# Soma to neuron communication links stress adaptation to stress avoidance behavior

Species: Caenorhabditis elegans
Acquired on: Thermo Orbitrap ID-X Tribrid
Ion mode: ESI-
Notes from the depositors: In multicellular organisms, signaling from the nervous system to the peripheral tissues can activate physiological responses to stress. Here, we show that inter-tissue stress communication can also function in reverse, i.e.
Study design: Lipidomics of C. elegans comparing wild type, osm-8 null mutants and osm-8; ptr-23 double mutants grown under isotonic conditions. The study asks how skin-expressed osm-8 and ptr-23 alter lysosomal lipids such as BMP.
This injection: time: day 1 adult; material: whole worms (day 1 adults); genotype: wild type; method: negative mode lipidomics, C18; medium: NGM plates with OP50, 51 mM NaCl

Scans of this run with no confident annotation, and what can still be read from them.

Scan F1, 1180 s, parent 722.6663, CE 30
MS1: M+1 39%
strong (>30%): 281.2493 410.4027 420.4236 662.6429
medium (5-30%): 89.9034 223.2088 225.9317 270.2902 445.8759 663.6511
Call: Ion formula C45H88NO5-; adduct and structure open. A better scan would help confirm this.

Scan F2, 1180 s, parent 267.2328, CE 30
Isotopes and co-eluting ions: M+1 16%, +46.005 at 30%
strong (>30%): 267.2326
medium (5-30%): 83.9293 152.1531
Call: Best ion formula, uncertain: C17H31O2-. This ion alone may not settle the call.

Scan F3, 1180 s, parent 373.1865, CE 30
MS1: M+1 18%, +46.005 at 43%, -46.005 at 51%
strong (>30%): 59.0138 [C2H3O2-] 61.9882 113.0614 [C6H9O2-]
medium (5-30%): 87.0088 [C3H3O3-] 142.9566 312.0236
Call: Best ion formula, uncertain: C18H29O8-. A better scan would help confirm this. Confidence 0.87.

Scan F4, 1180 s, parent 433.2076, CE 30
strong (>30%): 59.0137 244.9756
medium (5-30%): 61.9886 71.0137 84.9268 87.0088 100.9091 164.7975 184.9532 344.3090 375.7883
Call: Best ion formula, uncertain: C20H33O10-. Some main peaks are unassigned, so the spectrum may be mixed. The spectrum may be mixed.

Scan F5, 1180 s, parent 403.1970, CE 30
strong (>30%): 59.0139 [C2H3O2-] 97.0661 [C6H9O-] 113.0608 [C6H9O2-]
medium (5-30%): 67.9363 169.9700
Call: Best ion formula, uncertain: C19H31O9-. Confidence 0.88. The spectrum may be mixed.

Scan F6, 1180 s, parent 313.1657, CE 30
strong (>30%): 59.0139 [C2H3O2-] 87.0090 [C3H3O3-] 91.0224 313.1671 [C16H25O6- precursor]
medium (5-30%): 99.9552
Call: Best ion formula, uncertain: C16H25O6-. This ion alone may not settle the call. Confidence 0.78. The spectrum may be mixed.

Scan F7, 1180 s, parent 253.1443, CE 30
strong (>30%): 209.1555 [C13H21O2- (loss of CO2)]
medium (5-30%): 85.0138 223.8417
Call: Ion C14H21O4-, likely [M-H]- of C14H22O4; structure open. Confidence 0.79. The spectrum may be mixed.
Possible structures for C14H22O4 [M-H]- (probability): C=C1C(=O)OC(CCCCCCCC)C1C(=O)O 26% | other 74%

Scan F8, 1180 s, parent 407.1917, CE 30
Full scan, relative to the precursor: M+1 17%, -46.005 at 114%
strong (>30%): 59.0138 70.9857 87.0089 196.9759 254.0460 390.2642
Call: Best ion formula, uncertain: C18H31O10-. Some main peaks are unassigned, so the spectrum may be mixed.
